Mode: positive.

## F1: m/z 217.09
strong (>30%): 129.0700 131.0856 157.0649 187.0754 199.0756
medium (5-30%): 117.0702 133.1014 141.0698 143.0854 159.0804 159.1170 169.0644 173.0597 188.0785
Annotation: Small ions: 143.0854 C11H11+, 141.0698 C11H9+. It comes off at 5.3 min.

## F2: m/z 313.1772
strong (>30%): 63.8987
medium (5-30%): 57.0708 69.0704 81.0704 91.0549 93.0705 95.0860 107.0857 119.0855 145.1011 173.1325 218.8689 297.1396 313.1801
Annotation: Small ions: 173.1325 C13H17+, 145.1011 C11H13+, 119.0855 C9H11+, 107.0857 C8H11+, 95.0860 C7H11+, 93.0705 C7H9+, 91.0549 C7H7+, 81.0704 C6H9+, 69.0704 C5H9+. It comes off at 5.4 min.

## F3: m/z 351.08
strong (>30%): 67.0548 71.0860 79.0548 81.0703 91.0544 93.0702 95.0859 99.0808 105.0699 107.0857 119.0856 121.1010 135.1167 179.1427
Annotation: Small ions: 119.0856 C9H11+, 107.0857 C8H11+, 105.0699 C8H9+, 99.0808 C6H11O+, 95.0859 C7H11+, 93.0702 C7H9+, 91.0544 C7H7+, 81.0703 C6H9+, 79.0548 C6H7+, 71.0860 C5H11+, 67.0548 C5H7+. It comes off at 5.5 min.

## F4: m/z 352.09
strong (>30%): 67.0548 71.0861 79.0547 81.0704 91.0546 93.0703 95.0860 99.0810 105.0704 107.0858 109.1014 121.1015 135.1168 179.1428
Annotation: Small ions: 109.1014 C8H13+, 107.0858 C8H11+, 105.0704 C8H9+, 99.0810 C6H11O+, 95.0860 C7H11+, 93.0703 C7H9+, 91.0546 C7H7+, 81.0704 C6H9+, 79.0547 C6H7+, 71.0861 C5H11+, 67.0548 C5H7+. It comes off at 5.5 min.

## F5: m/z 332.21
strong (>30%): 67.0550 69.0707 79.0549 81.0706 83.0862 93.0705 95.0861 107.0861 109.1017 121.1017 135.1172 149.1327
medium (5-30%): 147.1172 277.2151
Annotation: Small ions: 149.1327 C11H17+, 147.1172 C11H15+, 109.1017 C8H13+, 107.0861 C8H11+, 95.0861 C7H11+, 93.0705 C7H9+, 79.0549 C6H7+. It comes off at 5.6 min.

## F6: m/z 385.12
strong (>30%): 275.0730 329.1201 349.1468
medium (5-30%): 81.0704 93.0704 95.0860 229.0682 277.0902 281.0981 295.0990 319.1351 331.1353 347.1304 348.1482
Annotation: Small ions: 95.0860 C7H11+, 93.0704 C7H9+, 81.0704 C6H9+. It comes off at 5.6 min.

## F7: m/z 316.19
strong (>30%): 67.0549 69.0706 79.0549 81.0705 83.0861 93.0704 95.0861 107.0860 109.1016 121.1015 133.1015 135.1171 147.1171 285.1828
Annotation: Small ions: 147.1171 C11H15+, 109.1016 C8H13+, 107.0860 C8H11+, 95.0861 C7H11+, 93.0704 C7H9+, 83.0861 C6H11+, 81.0705 C6H9+, 79.0549 C6H7+. It comes off at 5.6 min.

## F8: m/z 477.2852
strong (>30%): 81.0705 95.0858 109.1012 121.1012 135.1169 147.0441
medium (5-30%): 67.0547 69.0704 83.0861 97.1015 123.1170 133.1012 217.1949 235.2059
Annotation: Small ions: 123.1170 C9H15+, 109.1012 C8H13+, 97.1015 C7H13+, 95.0858 C7H11+, 83.0861 C6H11+, 81.0705 C6H9+, 69.0704 C5H9+, 67.0547 C5H7+. It comes off at 5.7 min.

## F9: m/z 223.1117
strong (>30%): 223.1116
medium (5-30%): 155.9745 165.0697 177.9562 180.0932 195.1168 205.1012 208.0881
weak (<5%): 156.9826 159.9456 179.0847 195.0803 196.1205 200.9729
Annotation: Not annotated. It comes off at 5.8 min.

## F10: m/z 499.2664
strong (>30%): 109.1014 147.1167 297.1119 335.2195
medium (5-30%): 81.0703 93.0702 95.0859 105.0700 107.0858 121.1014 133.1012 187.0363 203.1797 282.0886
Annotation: Small ions: 147.1167 C11H15+, 109.1014 C8H13+, 107.0858 C8H11+, 105.0700 C8H9+, 95.0859 C7H11+, 93.0702 C7H9+, 81.0703 C6H9+. It comes off at 5.9 min.

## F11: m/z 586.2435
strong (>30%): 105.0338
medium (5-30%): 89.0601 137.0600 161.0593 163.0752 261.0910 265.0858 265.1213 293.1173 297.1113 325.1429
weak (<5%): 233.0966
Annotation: Small ions: 137.0600 C8H9O2+, 89.0601 C4H9O2+. It comes off at 6.2 min.

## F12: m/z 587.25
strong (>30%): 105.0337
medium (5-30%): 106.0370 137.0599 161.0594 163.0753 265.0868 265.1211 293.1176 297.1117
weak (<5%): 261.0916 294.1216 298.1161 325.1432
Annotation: Small ions: 137.0599 C8H9O2+. It comes off at 6.2 min.

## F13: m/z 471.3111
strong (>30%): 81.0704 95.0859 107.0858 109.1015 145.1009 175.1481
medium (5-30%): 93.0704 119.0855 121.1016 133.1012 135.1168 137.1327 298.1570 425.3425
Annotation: Small ions: 145.1009 C11H13+, 137.1327 C10H17+, 119.0855 C9H11+, 109.1015 C8H13+, 107.0858 C8H11+, 95.0859 C7H11+, 93.0704 C7H9+, 81.0704 C6H9+. It comes off at 6.7 min.

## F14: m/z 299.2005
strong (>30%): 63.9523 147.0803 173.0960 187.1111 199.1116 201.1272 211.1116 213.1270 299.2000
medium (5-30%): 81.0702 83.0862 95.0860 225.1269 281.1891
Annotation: Small ions: 95.0860 C7H11+, 83.0862 C6H11+, 81.0702 C6H9+. It comes off at 6.8 min.

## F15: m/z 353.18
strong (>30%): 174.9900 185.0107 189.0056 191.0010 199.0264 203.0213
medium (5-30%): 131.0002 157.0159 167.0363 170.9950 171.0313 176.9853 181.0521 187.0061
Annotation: Not annotated. It comes off at 7.2 min.

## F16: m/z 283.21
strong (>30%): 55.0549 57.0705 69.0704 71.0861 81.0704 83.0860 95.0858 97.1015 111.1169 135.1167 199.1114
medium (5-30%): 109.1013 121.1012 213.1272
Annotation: Small ions: 111.1169 C8H15+, 109.1013 C8H13+, 97.1015 C7H13+, 95.0858 C7H11+, 83.0860 C6H11+, 81.0704 C6H9+, 71.0861 C5H11+, 69.0704 C5H9+. It comes off at 7.2 min.

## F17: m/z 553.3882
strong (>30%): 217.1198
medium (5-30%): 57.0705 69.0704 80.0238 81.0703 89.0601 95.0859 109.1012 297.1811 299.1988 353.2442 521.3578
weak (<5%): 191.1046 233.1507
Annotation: Small ions: 109.1012 C8H13+, 95.0859 C7H11+, 89.0601 C4H9O2+, 81.0703 C6H9+, 69.0704 C5H9+. It comes off at 7.5 min.

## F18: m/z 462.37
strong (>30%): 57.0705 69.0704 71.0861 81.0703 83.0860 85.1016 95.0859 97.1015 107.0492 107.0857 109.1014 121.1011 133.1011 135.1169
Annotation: Small ions: 109.1014 C8H13+, 107.0857 C8H11+, 107.0492 C7H7O+, 97.1015 C7H13+, 95.0859 C7H11+, 85.1016 C6H13+, 83.0860 C6H11+, 81.0703 C6H9+, 71.0861 C5H11+, 69.0704 C5H9+. It comes off at 7.6 min.

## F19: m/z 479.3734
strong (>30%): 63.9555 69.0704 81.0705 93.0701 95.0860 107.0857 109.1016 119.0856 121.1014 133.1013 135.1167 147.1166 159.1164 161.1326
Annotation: Small ions: 161.1326 C12H17+, 147.1166 C11H15+, 119.0856 C9H11+, 109.1016 C8H13+, 107.0857 C8H11+, 95.0860 C7H11+, 93.0701 C7H9+, 81.0705 C6H9+, 69.0704 C5H9+. It comes off at 7.6 min.

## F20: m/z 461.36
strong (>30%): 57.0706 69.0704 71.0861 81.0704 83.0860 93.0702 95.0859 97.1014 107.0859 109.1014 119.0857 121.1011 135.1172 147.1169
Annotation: Small ions: 147.1169 C11H15+, 119.0857 C9H11+, 109.1014 C8H13+, 107.0859 C8H11+, 97.1014 C7H13+, 95.0859 C7H11+, 93.0702 C7H9+, 83.0860 C6H11+, 81.0704 C6H9+, 71.0861 C5H11+, 69.0704 C5H9+. It comes off at 7.7 min.

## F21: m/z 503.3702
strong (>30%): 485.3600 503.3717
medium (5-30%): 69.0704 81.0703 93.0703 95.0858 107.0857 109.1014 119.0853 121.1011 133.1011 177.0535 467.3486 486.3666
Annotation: Small ions: 119.0853 C9H11+, 109.1014 C8H13+, 107.0857 C8H11+, 95.0858 C7H11+, 93.0703 C7H9+, 81.0703 C6H9+, 69.0704 C5H9+. It comes off at 7.9 min.

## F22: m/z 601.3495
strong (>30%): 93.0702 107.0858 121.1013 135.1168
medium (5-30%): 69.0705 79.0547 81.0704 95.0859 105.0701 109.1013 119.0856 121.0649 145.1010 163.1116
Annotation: Small ions: 163.1116 C11H15O+, 145.1010 C11H13+, 121.0649 C8H9O+, 119.0856 C9H11+, 109.1013 C8H13+, 107.0858 C8H11+, 105.0701 C8H9+, 95.0859 C7H11+, 93.0702 C7H9+, 81.0704 C6H9+, 79.0547 C6H7+, 69.0705 C5H9+. It comes off at 8.3 min.

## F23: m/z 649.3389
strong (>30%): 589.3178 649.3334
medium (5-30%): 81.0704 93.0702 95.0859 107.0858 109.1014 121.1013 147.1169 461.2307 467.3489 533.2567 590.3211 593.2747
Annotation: Small ions: 147.1169 C11H15+, 109.1014 C8H13+, 107.0858 C8H11+, 95.0859 C7H11+, 93.0702 C7H9+, 81.0704 C6H9+. It comes off at 8.5 min.

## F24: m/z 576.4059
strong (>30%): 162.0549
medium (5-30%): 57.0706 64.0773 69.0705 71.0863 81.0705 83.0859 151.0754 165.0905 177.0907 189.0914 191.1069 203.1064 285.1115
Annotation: Small ions: 83.0859 C6H11+, 81.0705 C6H9+, 69.0705 C5H9+. It comes off at 8.8 min.

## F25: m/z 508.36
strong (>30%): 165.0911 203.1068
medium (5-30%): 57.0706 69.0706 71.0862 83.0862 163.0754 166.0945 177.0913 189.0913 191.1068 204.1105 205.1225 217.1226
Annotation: Small ions: 83.0862 C6H11+. It comes off at 8.9 min.

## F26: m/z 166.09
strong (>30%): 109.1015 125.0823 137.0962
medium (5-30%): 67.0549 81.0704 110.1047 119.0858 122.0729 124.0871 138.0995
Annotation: No confident match or formula. It comes off at 9.0 min.

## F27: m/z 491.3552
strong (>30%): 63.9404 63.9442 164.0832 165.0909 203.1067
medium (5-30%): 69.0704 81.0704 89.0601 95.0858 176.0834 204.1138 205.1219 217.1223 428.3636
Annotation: Small ions: 95.0858 C7H11+, 89.0601 C4H9O2+, 81.0704 C6H9+, 69.0704 C5H9+. It comes off at 9.1 min.

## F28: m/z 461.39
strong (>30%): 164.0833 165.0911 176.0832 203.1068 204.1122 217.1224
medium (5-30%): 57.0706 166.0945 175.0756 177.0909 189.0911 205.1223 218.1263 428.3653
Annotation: No annotation. It comes off at 9.7 min.

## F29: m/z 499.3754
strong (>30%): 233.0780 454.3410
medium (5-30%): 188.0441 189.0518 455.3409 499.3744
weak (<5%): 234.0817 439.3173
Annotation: Unassigned. It comes off at 9.8 min.

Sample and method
Species: Euphorbiaceae
Acquired on: Q-Exactive Plus
Preparation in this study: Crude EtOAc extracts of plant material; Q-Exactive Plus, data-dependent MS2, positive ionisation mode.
Material: plant crude extract
Method: Q-Exactive Plus, ddMS2, positive mode
Setting: New Caledonia
Extract: ethyl acetate
Title: New Caledonian Euphorbiaceae part1
